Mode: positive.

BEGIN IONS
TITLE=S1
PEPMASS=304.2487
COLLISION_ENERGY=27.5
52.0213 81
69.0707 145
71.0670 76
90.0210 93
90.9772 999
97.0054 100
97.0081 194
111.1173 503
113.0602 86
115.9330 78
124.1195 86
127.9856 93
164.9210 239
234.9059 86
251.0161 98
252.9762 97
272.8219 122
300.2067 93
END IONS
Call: Composition C16H34NO4+; not identified further. A better scan would help confirm this. Much of the strong signal is not assigned to this ion. The spectrum may be mixed. It comes off at 2094 s.

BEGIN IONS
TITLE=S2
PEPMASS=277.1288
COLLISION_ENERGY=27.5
67.9955 32
81.0299 34
97.0062 88
97.0090 43
129.0189 66 C5H5O4+
150.9510 42
157.0498 999 C7H9O4+
164.9209 63
217.1075 85 C10H17O5+ (loss of C2H4O2)
END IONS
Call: Likely Triethyl citrate, CCOC(=O)CC(O)(CC(=O)OCC)C(=O)OCC (C12H20O7, [M+H]+). Likely class: Carboxylic acids and derivatives. Confidence 0.83. It comes off at 2095 s.
Structure candidates for C12H20O7 [M+H]+, most likely first: Triethyl citrate, CCOC(=O)CC(O)(CC(=O)OCC)C(=O)OCC 0.83; none of these 0.17

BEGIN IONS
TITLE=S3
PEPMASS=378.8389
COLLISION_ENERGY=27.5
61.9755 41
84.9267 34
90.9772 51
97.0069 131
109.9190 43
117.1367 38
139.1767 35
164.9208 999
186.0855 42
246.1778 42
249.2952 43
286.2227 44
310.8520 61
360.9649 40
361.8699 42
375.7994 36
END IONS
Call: Reads as inorganic or metal-containing ion. A better scan would help confirm this. Confidence 0.78. It comes off at 2095 s.

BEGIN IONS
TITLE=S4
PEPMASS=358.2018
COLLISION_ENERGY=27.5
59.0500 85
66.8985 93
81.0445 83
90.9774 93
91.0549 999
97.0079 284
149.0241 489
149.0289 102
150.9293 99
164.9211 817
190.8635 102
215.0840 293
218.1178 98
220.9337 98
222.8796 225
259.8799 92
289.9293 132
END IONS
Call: Tentative composition C21H28NO4+. A better scan would help confirm this. Much of the strong signal is not assigned to this ion. It comes off at 2096 s.

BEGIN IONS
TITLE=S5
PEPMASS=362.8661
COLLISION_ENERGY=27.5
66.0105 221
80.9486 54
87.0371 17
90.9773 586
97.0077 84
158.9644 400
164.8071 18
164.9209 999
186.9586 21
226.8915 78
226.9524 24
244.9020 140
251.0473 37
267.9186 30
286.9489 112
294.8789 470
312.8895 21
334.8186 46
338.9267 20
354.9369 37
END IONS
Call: Reads as inorganic or metal-containing ion. Confidence 0.80. It comes off at 2096 s.

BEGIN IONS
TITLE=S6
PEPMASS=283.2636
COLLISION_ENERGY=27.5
57.0707 107 C4H9+
65.8864 367
65.8884 593
67.0551 78 C5H7+
69.0706 147 C5H9+
71.0863 102 C5H11+
80.9484 65
81.0707 429 C6H9+
82.0853 66
83.0863 295 C6H11+
89.0603 258
95.0861 495 C7H11+
97.0061 248
97.0094 126
97.1018 222 C7H13+
109.1016 356 C8H13+
111.1173 83 C8H15+
121.1017 123 C9H13+
123.1170 75 C9H15+
133.0863 112
135.1171 241 C10H15+
147.9991 62
164.9209 236
165.1639 130 C12H21+
178.0380 66
193.1902 76
215.9396 86
247.2423 98 C18H31+ (loss of 2 H2O)
265.1801 80
274.7356 66
283.2639 999 precursor
END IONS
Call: Ion C18H35O2+, likely [M+H]+ of C18H34O2; structure open. Confidence 0.91. It comes off at 2097 s.

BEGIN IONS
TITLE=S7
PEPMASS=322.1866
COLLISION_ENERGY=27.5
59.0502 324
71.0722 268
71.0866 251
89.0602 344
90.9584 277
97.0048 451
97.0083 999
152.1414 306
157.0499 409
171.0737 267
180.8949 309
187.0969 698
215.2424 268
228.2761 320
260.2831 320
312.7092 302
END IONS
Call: Tentative composition C14H28NO7+. The call may need more than this one scan. Much of the strong signal is not assigned to this ion. It comes off at 2097 s.

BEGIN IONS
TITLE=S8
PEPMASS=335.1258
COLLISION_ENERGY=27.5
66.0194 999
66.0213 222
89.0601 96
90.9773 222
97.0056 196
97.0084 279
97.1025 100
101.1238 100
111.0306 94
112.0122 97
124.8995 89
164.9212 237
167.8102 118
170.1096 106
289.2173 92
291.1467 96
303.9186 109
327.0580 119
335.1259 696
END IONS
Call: Composition C19H20NaO4+; not identified further. Another ion of the same compound would help confirm this. Much of the strong signal is not assigned to this ion. It comes off at 2098 s.

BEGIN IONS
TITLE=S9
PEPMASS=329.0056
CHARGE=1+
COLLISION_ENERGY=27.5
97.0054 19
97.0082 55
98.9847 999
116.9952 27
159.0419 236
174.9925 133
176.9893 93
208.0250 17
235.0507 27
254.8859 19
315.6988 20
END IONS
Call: Tentative composition C9H19Cl3O4P+. The selected precursor is its M+2 isotope peak. It comes off at 2098 s.

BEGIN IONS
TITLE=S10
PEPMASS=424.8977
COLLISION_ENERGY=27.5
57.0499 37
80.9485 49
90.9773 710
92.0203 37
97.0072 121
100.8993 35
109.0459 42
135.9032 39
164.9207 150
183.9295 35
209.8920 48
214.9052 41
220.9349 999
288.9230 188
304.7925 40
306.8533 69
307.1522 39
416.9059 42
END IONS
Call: Reads as inorganic or metal-containing ion. A better scan would help confirm this. Confidence 0.78. It comes off at 2099 s.

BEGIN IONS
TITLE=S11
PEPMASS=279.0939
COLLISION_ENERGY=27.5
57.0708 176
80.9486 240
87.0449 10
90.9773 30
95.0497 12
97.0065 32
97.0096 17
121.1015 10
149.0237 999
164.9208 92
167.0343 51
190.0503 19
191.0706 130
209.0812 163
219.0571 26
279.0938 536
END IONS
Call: Tentative composition C18H16OP+. Much of the strong signal is not assigned to this ion. The spectrum may be mixed. It comes off at 2099 s.

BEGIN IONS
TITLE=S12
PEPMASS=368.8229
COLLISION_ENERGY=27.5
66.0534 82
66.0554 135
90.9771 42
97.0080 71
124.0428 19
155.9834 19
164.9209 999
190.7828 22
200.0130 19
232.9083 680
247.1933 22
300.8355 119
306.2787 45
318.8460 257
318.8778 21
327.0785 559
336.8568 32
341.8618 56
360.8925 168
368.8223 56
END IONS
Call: Reads as inorganic or metal-containing ion. Confidence 0.80. The spectrum may be mixed. It comes off at 2100 s.

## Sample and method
Species: Homo sapiens
MS platform: Thermo Q Exactive Orbitrap
Study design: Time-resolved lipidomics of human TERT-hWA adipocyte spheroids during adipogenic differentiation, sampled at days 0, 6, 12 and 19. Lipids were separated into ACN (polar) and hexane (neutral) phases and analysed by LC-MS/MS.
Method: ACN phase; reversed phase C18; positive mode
Time: day 6
Treatment: adipogenic differentiation cocktail
Strain: TERT-hWA
Extract: ACN phase
Material: Adipocyte spheroids
Project: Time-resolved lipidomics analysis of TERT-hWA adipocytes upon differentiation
